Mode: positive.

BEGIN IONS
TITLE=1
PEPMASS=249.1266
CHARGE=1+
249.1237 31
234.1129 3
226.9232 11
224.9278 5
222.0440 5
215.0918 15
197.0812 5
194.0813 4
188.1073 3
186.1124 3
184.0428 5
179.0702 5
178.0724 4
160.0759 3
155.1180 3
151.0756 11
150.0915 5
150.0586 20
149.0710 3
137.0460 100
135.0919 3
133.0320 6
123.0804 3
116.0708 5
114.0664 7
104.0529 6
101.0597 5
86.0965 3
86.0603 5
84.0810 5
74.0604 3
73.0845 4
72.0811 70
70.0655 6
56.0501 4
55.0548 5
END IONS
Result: Best ion formula, uncertain: C10H21N2O3S+. A better scan would help confirm this. RT 34 s.

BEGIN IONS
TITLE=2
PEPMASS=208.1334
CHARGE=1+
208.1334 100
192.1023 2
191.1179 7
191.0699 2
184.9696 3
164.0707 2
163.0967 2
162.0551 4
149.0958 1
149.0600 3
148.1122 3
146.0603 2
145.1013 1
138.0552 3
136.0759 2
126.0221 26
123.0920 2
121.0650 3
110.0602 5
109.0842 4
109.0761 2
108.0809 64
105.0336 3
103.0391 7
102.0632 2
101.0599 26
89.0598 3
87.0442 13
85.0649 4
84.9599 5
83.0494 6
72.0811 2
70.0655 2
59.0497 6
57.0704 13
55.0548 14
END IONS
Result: Best ion formula, uncertain: C12H18NO2+. RT 36 s.
Fragment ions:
55.0548: C4H7+
57.0704: C4H9+
59.0497: C3H7O+
83.0494: C5H7O+
85.0649: C5H9O+
87.0442: C4H7O2+
101.0599: C5H9O2+
105.0336: C7H5O+
108.0809: C7H10N+
110.0602: C6H8NO+
121.0650: C8H9O+
148.1122: C10H14N+
149.0600: C9H9O2+
208.1334: precursor

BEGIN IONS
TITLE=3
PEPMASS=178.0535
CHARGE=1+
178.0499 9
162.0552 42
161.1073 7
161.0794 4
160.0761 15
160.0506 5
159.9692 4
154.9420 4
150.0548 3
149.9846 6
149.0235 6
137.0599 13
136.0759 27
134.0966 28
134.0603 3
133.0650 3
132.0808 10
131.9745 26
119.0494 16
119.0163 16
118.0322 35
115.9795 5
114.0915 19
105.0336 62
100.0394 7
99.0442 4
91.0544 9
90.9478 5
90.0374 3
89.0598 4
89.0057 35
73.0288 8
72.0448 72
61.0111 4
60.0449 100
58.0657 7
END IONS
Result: Likely formula C6H11NO3S ([M+H]+, ion C6H12NO3S+). RT 33 s.
Ranked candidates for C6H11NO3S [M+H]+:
0.31 3-(acetamidomethylsulfanyl)propanoic acid, CC(=O)NCSCCC(=O)O
0.69 not listed
Fragment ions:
58.0657: C3H8N+
60.0449: C2H6NO+
61.0111: C2H5S+
72.0448: C3H6NO+
73.0288: C3H5O2+
89.0057: C3H5OS+
100.0394: C4H6NO2+
114.0915: C6H12NO+
115.9795: C3H2NO2S+
118.0322: C4H8NOS+
119.0163: C4H7O2S+

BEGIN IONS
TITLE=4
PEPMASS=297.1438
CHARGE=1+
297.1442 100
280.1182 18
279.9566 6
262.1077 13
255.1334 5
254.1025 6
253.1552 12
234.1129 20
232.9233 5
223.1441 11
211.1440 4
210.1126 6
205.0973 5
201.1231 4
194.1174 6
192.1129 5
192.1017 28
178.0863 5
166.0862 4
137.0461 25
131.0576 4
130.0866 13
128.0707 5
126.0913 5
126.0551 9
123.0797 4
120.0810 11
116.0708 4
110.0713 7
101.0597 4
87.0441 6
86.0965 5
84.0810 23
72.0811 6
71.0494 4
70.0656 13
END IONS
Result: Mass differences fit NH3 to 280.1182, H2O + NH3 to 262.1077, CO2 to 253.1552, C2H2O3 to 223.1441. Small ions: 137.0461 C5H5N4O+, 130.0866 C6H12NO2+, 128.0707 C6H10NO2+, 126.0913 C7H12NO+, 126.0551 C6H8NO2+, 120.0810 C8H10N+, 116.0708 C5H10NO2+, 110.0713 C5H8N3+, 101.0597 C5H9O2+, 87.0441 C4H7O2+, 86.0965 C5H12N+, 84.0810 C5H10N+, 72.0811 C4H10N+, 71.0494 C4H7O+, 70.0656 C4H8N+. Formula: undetermined. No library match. RT 34 s.

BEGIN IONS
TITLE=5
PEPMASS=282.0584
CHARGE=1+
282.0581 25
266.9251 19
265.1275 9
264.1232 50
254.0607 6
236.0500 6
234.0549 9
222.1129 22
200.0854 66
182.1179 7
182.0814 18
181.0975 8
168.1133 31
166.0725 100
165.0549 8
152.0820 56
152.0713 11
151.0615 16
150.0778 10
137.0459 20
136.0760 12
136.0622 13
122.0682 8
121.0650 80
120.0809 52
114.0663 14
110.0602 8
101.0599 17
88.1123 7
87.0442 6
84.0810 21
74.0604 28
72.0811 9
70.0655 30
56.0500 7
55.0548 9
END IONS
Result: Small ions: 152.0713 C8H10NO2+, 151.0615 C6H7N4O+, 137.0459 C5H5N4O+, 136.0622 C5H6N5+, 114.0663 C4H8N3O+, 110.0602 C6H8NO+, 101.0599 C5H9O2+, 87.0442 C4H7O2+, 84.0810 C5H10N+, 74.0604 C3H8NO+, 72.0811 C4H10N+, 70.0655 C4H8N+, 56.0500 C3H6N+, 55.0548 C4H7+. Ranked ion formulas (unconfirmed): C8H16N3O4S2+ (78% of fragment height). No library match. RT 29 s.

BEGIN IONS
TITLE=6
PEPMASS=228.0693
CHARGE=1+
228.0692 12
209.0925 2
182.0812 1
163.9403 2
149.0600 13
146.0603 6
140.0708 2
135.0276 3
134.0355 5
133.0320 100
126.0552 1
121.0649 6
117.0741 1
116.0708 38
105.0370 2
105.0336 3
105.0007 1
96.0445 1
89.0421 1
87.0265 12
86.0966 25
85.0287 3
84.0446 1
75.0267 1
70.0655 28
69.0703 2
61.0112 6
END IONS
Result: Best ion formula, uncertain: C10H14NO3S+. The call may need more than this one scan. RT 42 s.
Ranked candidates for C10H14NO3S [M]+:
0.13 CSCCC(C(=O)O)[n+]1cccc(O)c1 (in silico)
0.87 not listed
Fragment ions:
61.0112: C2H5S+
70.0655: C4H8N+
87.0265: C4H7S+
116.0708: C5H10NO2+
121.0649: C8H9O+
133.0320: C5H9O2S+
146.0603: C9H8NO+
149.0600: C9H9O2+
228.0692: precursor

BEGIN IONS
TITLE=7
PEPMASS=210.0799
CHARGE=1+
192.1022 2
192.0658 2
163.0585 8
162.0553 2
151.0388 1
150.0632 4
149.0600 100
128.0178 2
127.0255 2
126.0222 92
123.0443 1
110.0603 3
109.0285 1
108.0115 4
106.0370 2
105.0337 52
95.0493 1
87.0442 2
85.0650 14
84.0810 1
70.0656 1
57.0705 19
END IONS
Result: Likely formula C7H15NO4S ([M+H]+, ion C7H16NO4S+). Likely class: Fatty Acyls. RT 45 s.
Ranked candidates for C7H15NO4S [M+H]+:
0.06 Tau-C5:0, CCCCC(=O)NCCS(=O)(=O)O (in silico)
0.05 CC(C)CC(=O)NCCS(=O)(=O)O (in silico)
0.89 not listed
Fragment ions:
57.0705: C4H9+
85.0650: C5H9O+
105.0337: C7H5O+
126.0222: C2H8NO3S+

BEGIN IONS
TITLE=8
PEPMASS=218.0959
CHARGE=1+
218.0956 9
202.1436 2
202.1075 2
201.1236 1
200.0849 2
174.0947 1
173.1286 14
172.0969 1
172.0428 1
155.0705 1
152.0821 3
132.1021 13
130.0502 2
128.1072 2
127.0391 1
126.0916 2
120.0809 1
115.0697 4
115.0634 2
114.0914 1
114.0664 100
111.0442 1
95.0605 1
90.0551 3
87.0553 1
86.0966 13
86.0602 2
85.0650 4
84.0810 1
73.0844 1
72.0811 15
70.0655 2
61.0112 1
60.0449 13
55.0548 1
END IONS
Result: Ranked ion formulas (unconfirmed): C8H16N3O2S+ (77% of fragment height). If right, neutral C8H15N3O2S, [M+H]+. If C8H16N3O2S+: assigned ions: 132.1021 C6H14NO2+, 114.0664 C4H8N3O+, 86.0966 C5H12N+, 72.0811 C4H10N+, 60.0449 C2H6NO+. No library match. RT 29 s.

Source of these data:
Organism: Mus musculus
Mass spectrometer: Q Exactive
Material: feces
Method: C18 positive mode DDA Q Exactive
Study: Maternal Infant Mouse Antibiotics
Keywords: antibiotics, milk
